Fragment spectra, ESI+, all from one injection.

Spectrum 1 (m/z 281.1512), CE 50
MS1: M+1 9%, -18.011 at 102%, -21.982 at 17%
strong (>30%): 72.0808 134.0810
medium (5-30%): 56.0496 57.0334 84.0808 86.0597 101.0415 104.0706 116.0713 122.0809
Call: Fragments with one fitting formula: 134.0810 C5H12NO3+, 72.0808 C4H10N+, 56.0496 C3H6N+. Retention time: 15.1 min.

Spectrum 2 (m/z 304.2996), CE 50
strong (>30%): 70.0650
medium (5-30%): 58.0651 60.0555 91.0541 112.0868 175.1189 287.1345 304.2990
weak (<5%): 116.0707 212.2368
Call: Assigned ions: 91.0541 C7H7+, 70.0650 C4H8N+, 58.0651 C3H8N+. Tentatively Benzododecinium, CCCCCCCCCCCC[N+](C)(C)Cc1ccccc1 or a related isomer (C21H38N, [M]+). Confidence 0.68. The spectrum may be mixed. Retention time: 15.1 min.
Possible structures for C21H38N [M]+ (probability): Benzododecinium, CCCCCCCCCCCC[N+](C)(C)Cc1ccccc1 68%; something else 32%

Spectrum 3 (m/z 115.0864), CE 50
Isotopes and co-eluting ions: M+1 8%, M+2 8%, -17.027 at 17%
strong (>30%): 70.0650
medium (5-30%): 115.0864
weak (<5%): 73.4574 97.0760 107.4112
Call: Losses from the precursor: CH3NO to 70.0650. Composition C5H11N2O+; not identified further. Likely class: Carboxylic acids and derivatives. Confidence 1.00. Retention time: 15.1 min.
Possible structures (probability): 3-aminopiperidin-2-one, NC1CCCNC1=O as [M+H]+ 14%; Ornithine, NCCCC(N)C(=O)O as [M+H-H2O]+ 14%; prolinamide, NC(=O)C1CCCN1 as [M+H]+ 7%; something else 65%

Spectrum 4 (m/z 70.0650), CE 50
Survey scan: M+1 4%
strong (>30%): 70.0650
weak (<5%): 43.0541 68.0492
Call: Losses from the precursor: HCN to 43.0541. Composition C4H8N+; not identified further. Confidence 0.99. Retention time: 15.1 min.

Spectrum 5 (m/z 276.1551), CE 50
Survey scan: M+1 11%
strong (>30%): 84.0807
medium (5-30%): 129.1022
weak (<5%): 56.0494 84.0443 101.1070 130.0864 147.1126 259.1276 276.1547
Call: Main product ions: 129.1022 C6H13N2O+, 84.0807 C5H10N+. Tentatively lysylglutamic acid, NCCCCC(N)C(=O)NC(CCC(=O)O)C(=O)O or a related isomer (C11H21N3O5, [M+H]+). Likely class: Carboxylic acids and derivatives. Confidence 0.54. Retention time: 15.1 min.
Possible structures for C11H21N3O5 [M+H]+ (probability): lysylglutamic acid, NCCCCC(N)C(=O)NC(CCC(=O)O)C(=O)O 54%; gamma-Glutamyllysine, NCCCCC(NC(=O)CCC(N)C(=O)O)C(=O)O 3%; something else 43%

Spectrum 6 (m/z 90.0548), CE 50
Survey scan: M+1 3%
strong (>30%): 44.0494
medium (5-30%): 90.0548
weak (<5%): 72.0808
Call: Losses from the precursor: CH2O2 to 44.0494. Tentatively Alanine, CC(N)C(=O)O (C3H7NO2, [M+H]+). Likely class: Carboxylic acids and derivatives. Confidence 0.51. Retention time: 15.1 min.
Possible structures for C3H7NO2 [M+H]+ (probability): Alanine, CC(N)C(=O)O 51%; Sarcosine, CNCC(=O)O 13%; something else 36%

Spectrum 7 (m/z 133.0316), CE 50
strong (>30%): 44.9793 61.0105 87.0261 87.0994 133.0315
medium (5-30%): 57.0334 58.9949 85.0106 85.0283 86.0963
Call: Losses from the precursor: CH2O2 to 87.0261. Fragments with one fitting formula: 85.0283 C4H5O2+, 57.0334 C3H5O+. The spectrum may be mixed. Retention time: 15.1 min.

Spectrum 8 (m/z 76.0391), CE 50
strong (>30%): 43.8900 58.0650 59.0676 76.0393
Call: Tentative composition C2H6NO2+. Much of the strong signal is not assigned to this ion. Retention time: 15.1 min.

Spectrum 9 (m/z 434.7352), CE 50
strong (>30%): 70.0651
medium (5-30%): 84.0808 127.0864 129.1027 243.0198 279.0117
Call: Fragments with one fitting formula: 127.0864 C6H11N2O+, 84.0808 C5H10N+, 70.0651 C4H8N+. Commonly read as 84.0808 (lysine or pipecolate immonium), 70.0651 (proline immonium), though other structures fit. Retention time: 15.1 min.

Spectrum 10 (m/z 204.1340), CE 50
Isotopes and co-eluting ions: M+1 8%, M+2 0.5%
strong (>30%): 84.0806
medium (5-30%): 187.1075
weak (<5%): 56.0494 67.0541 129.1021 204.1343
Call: Tentatively lysylglycine, NCCCCC(N)C(=O)NCC(=O)O or a related isomer (C8H17N3O3, [M+H]+). Likely class: Carboxylic acids and derivatives. Confidence 0.67. Retention time: 15.1 min.
Possible structures for C8H17N3O3 [M+H]+ (probability): lysylglycine, NCCCCC(N)C(=O)NCC(=O)O 67%; something else 33%

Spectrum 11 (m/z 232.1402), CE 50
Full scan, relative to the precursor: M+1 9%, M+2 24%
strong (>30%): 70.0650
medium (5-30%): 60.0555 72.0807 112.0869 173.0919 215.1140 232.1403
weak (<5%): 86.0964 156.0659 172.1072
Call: Fragment formulas: 173.0919 C7H13N2O3+, 112.0869 C5H10N3+, 72.0807 C4H10N+, 70.0650 C4H8N+. Tentatively Arginylglycine, N=C(N)NCCCC(N)C(=O)NCC(=O)O or a related isomer (C8H17N5O3, [M+H]+). Likely class: Carboxylic acids and derivatives. Confidence 0.64. Retention time: 15.1 min.
Possible structures for C8H17N5O3 [M+H]+ (probability): Arginylglycine, N=C(N)NCCCC(N)C(=O)NCC(=O)O 64%; something else 36%

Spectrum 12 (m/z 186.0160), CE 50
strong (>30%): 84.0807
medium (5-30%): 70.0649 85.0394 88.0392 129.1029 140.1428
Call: Losses from the precursor: H3PO4 to 88.0392. Composition C3H9NO6P+; not identified further. This scan alone may not settle the call. Much of the strong signal is not assigned to this ion. Retention time: 15.1 min.

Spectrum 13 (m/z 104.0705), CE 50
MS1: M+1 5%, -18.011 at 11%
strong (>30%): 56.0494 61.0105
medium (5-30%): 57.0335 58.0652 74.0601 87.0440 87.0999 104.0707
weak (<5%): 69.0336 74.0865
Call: Losses from the precursor: CH2O2 to 58.0652. Likely formula C4H9NO2 ([M+H]+, ion C4H10NO2+). Confidence 0.86. Retention time: 15.1 min.
Possible structures for C4H9NO2 [M+H]+ (probability): (3-aminooxetan-3-yl)methanol, NC1(CO)COC1 11%; something else 89%

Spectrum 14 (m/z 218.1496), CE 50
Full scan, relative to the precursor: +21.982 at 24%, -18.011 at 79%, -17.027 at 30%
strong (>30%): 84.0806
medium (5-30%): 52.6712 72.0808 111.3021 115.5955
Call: Fragment formulas: 84.0806 C5H10N+, 72.0808 C4H10N+. Composition C9H20N3O3+; not identified further. Likely class: Carboxylic acids and derivatives. Confidence 0.99. Retention time: 15.1 min.

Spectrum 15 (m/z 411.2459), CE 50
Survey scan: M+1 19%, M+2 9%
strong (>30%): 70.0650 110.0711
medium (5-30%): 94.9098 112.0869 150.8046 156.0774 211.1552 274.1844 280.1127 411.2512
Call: Peaks explained: 112.0869 C5H10N3+, 110.0711 C5H8N3+, 70.0650 C4H8N+. Tentatively CC(C)C(NC(=O)C(N)CCCN=C(N)N)C(=O)NC(Cc1cnc[nH]1)C(=O)O or a related isomer (C17H30N8O4, [M+H]+). Likely class: Polypeptides. Confidence 0.66. Retention time: 15.1 min.
Possible structures for C17H30N8O4 [M+H]+ (probability): CC(C)C(NC(=O)C(N)CCCN=C(N)N)C(=O)NC(Cc1cnc[nH]1)C(=O)O 66%; something else 34%

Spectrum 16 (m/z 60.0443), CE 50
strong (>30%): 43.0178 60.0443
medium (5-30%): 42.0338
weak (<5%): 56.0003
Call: Losses from the precursor: NH3 to 43.0178, H2O to 42.0338. Fragments: 43.0178 C2H3O+, 42.0338 C2H4N+. Tentatively Acetamide, CC(N)=O or a related isomer (C2H5NO, [M+H]+). Likely class: Carboximidic acids and derivatives. Confidence 0.52. Retention time: 15.1 min.
Possible structures for C2H5NO [M+H]+ (probability): Acetamide, CC(N)=O 48%; something else 52%

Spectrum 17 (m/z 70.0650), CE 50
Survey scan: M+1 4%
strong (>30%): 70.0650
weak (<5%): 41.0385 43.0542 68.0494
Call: Losses from the precursor: HCN to 43.0542. Fragment formulas: 43.0542 C3H7+, 41.0385 C3H5+. Composition C4H8N+; not identified further. Confidence 0.99. Retention time: 15.2 min.

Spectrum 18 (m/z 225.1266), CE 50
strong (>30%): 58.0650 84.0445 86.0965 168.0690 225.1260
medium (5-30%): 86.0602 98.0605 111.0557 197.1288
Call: Composition C8H21N2O3S+; not identified further. Likely class: Organic sulfonic acids and derivatives. This scan alone may not settle the call. Confidence 0.98. The spectrum may be mixed. Retention time: 15.2 min.
Possible structures for C8H21N2O3S [M]+ (probability): 3-aminopropyl-dimethyl-(3-sulfopropyl)azanium, C[N+](C)(CCCN)CCCS(=O)(=O)O 30%; something else 70%

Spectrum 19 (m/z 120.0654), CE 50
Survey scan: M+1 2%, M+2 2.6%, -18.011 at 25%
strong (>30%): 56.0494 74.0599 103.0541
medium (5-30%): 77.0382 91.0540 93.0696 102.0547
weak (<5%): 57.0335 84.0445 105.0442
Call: Losses from the precursor: H2O to 102.0547, CH2O2 to 74.0599, CH2O2 + H2O to 56.0494. Assigned ions: 102.0547 C4H8NO2+, 74.0599 C3H8NO+, 56.0494 C3H6N+. Composition C4H10NO3+; not identified further. Retention time: 15.2 min.

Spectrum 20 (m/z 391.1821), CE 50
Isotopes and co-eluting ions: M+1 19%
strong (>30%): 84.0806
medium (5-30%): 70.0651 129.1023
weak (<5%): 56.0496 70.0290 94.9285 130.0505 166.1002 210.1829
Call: Fragments: 129.1023 C6H13N2O+, 84.0806 C5H10N+. Tentatively Lys-Glu-Asp, NCCCCC(N)C(=O)NC(CCC(=O)O)C(=O)NC(CC(=O)O)C(=O)O or a related isomer (C15H26N4O8, [M+H]+). Confidence 0.52. Retention time: 15.2 min.
Possible structures for C15H26N4O8 [M+H]+ (probability): Lys-Asp-Glu, NCCCCC(N)C(=O)NC(CC(=O)O)C(=O)NC(CCC(=O)O)C(=O)O 14%; Lys-Glu-Asp, NCCCCC(N)C(=O)NC(CCC(=O)O)C(=O)NC(CC(=O)O)C(=O)O 6%; something else 80%

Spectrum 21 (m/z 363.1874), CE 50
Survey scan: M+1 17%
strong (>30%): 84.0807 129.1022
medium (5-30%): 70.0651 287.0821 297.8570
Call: Likely formula C14H26N4O7 ([M+H]+, ion C14H27N4O7+). This scan alone may not settle the call. Confidence 0.89. Retention time: 15.2 min.

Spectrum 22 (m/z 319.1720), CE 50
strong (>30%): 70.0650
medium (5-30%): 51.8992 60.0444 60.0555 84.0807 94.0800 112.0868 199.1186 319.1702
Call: Tentatively Arg-Ser-Gly, NC(N)=NCCCC(N)C(=O)NC(CO)C(=O)NCC(=O)O or a related isomer (C11H22N6O5, [M+H]+). Likely class: Polypeptides. Confidence 0.50. Retention time: 15.2 min.
Possible structures for C11H22N6O5 [M+H]+ (probability): Arg-Ser-Gly, NC(N)=NCCCC(N)C(=O)NC(CO)C(=O)NCC(=O)O 41%; Ser-Arg-Gly, NC(N)=NCCCC(NC(=O)C(N)CO)C(=O)NCC(=O)O 7%; something else 52%

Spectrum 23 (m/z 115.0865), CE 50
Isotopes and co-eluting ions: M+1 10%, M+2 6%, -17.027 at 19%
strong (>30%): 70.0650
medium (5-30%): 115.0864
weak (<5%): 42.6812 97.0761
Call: Losses from the precursor: CH3NO to 70.0650. Composition C5H11N2O+; not identified further. Likely class: Carboxylic acids and derivatives. Confidence 1.00. Retention time: 15.2 min.
Possible structures (probability): 3-aminopiperidin-2-one, NC1CCCNC1=O as [M+H]+ 27%; Ornithine, NCCCC(N)C(=O)O as [M+H-H2O]+ 27%; prolinamide, NC(=O)C1CCCN1 as [M+H]+ 7%; something else 39%

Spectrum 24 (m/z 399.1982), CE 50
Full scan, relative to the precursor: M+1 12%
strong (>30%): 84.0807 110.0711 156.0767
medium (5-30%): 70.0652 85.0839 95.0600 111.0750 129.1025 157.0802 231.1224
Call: Main product ions: 231.1224 C11H19O5+, 156.0767 C6H10N3O2+, 129.1025 C6H13N2O+, 110.0711 C5H8N3+, 84.0807 C5H10N+, 70.0652 C4H8N+. Likely formula C16H26N6O6 ([M+H]+, ion C16H27N6O6+). Likely class: Polypeptides. Confidence 0.96. Retention time: 15.2 min.
Possible structures for C16H26N6O6 [M+H]+ (probability): NCCCCC(NC(=O)C(N)CC(=O)O)C(=O)NC(Cc1cnc[nH]1)C(=O)O 8%; NCCCCC(N)C(=O)NC(CC(=O)O)C(=O)NC(Cc1cnc[nH]1)C(=O)O 4%; something else 88%

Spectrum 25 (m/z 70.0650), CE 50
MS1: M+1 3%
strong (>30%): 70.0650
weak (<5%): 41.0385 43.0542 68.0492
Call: Losses from the precursor: HCN to 43.0542. Peaks explained: 43.0542 C3H7+, 41.0385 C3H5+. Composition C4H8N+; not identified further. Confidence 0.99. Retention time: 15.2 min.

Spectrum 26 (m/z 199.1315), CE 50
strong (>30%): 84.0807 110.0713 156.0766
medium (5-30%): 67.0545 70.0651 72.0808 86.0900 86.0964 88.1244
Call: Fragments with one fitting formula: 156.0766 C6H10N3O2+, 110.0713 C5H8N3+, 67.0545 C5H7+. Commonly read as 110.0713 (histidine immonium), though other structures fit. The spectrum may be mixed. Retention time: 15.3 min.

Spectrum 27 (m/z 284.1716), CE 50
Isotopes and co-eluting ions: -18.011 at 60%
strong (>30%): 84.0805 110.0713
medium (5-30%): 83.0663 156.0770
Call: Fragment formulas: 156.0770 C6H10N3O2+, 110.0713 C5H8N3+, 84.0805 C5H10N+. [M+H]+ of C12H21N5O3; probably lysylhistidine, NCCCCC(N)C(=O)NC(Cc1cnc[nH]1)C(=O)O or a near isomer. Likely class: Carboxylic acids and derivatives. Confidence 0.71. Retention time: 15.3 min.
Possible structures for C12H21N5O3 [M+H]+ (probability): lysylhistidine, NCCCCC(N)C(=O)NC(Cc1cnc[nH]1)C(=O)O 71%; something else 29%

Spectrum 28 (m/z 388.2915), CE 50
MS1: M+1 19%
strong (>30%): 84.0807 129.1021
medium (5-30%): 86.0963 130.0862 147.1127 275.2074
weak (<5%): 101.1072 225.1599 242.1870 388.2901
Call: Fragment formulas: 275.2074 C12H27N4O3+, 147.1127 C6H15N2O2+, 130.0862 C6H12NO2+, 129.1021 C6H13N2O+, 86.0963 C5H12N+, 84.0807 C5H10N+. Likely formula C18H37N5O4 ([M+H]+, ion C18H38N5O4+). Confidence 0.99. Retention time: 15.3 min.
Possible structures for C18H37N5O4 [M+H]+ (probability): lysylleucyllysine, CC(C)CC(NC(=O)C(N)CCCCN)C(=O)NC(CCCCN)C(=O)O 13%; leucyllysyllysine, CC(C)CC(N)C(=O)NC(CCCCN)C(=O)NC(CCCCN)C(=O)O 4%; lysylisoleucyllysine, CCC(C)C(NC(=O)C(N)CCCCN)C(=O)NC(CCCCN)C(=O)O 4%; something else 79%

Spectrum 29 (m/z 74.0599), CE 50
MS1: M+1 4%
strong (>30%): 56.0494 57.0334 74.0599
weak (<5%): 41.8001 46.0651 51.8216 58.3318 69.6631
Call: Losses from the precursor: NH3 to 57.0334, H2O to 56.0494. Main product ions: 57.0334 C3H5O+, 56.0494 C3H6N+, 46.0651 C2H8N+. Likely formula C3H7NO ([M+H]+, ion C3H8NO+). Confidence 0.89. Retention time: 15.3 min.
Possible structures for C3H7NO [M+H]+ (probability): Aminoacetone, CC(=O)CN 39%; Propanamide, CCC(N)=O 9%; 2-aminoprop-2-en-1-ol, C=C(N)CO 3%; something else 49%

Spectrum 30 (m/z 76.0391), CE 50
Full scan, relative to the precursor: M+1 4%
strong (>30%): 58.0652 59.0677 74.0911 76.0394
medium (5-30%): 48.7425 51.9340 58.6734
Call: Tentative composition C2H6NO2+. Much of the strong signal is not assigned to this ion. Retention time: 15.3 min.

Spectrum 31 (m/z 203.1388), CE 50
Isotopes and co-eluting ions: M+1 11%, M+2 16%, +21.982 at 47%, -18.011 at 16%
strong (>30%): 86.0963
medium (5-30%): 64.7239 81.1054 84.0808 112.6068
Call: Assigned ions: 86.0963 C5H12N+, 84.0808 C5H10N+. Composition C9H19N2O3+; not identified further. Confidence 0.96. Retention time: 15.3 min.
Possible structures for C9H18N2O3 [M+H]+ (probability): Leu-ala, CC(C)CC(N)C(=O)NC(C)C(=O)O 9%; Ala-Leu, CC(C)CC(NC(=O)C(C)N)C(=O)O 5%; Ala-Ile, CCC(C)C(NC(=O)C(C)N)C(=O)O 3%; something else 83%

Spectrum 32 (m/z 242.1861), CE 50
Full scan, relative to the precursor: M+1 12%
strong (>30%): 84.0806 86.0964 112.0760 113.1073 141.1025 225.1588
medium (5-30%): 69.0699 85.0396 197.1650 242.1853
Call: Losses from the precursor: NH3 to 225.1588, CH3NO to 197.1650. Fragment formulas: 225.1588 C12H21N2O2+, 141.1025 C7H13N2O+, 86.0964 C5H12N+, 84.0806 C5H10N+. Likely formula C12H23N3O2 ([M+H]+, ion C12H24N3O2+). Confidence 0.74. Retention time: 15.3 min.
Possible structures for C12H23N3O2 [M+H]+ (probability): 3-(4-aminobutyl)-6-(2-methylpropyl)piperazine-2,5-dione, CC(C)CC1NC(=O)C(CCCCN)NC1=O 34%; 3-(4-aminobutyl)-6-[(2S)-butan-2-yl]piperazine-2,5-dione, CCC(C)C1NC(=O)C(CCCCN)NC1=O (in silico) 12%; something else 54%

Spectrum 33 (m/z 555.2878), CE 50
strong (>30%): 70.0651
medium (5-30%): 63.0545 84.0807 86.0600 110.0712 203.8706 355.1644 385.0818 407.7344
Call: Fragments with one fitting formula: 86.0600 C4H8NO+, 84.0807 C5H10N+, 70.0651 C4H8N+. Commonly read as 84.0807 (lysine or pipecolate immonium), 70.0651 (proline immonium), though other structures fit. Ranked ion formulas (unconfirmed): C23H39N8O8+ (score 0.13, explains 68%); C31H43N2O5S+ (score 0.08, explains 60%). The spectrum may be mixed. Retention time: 15.3 min.

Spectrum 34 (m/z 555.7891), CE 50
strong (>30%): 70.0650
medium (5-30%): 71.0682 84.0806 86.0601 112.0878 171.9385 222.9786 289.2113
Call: Fragments with one fitting formula: 86.0601 C4H8NO+, 84.0806 C5H10N+, 70.0650 C4H8N+. Commonly read as 84.0806 (lysine or pipecolate immonium), 70.0650 (proline immonium), though other structures fit. The spectrum may be mixed. Retention time: 15.3 min.

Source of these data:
Sample origin: Escherichia coli
Acquired on: Thermo Orbitrap Exploris 240
Strain: clinical isolate
Material: culture supernatant
Dose: 4x MIC
Time: 2 h
Data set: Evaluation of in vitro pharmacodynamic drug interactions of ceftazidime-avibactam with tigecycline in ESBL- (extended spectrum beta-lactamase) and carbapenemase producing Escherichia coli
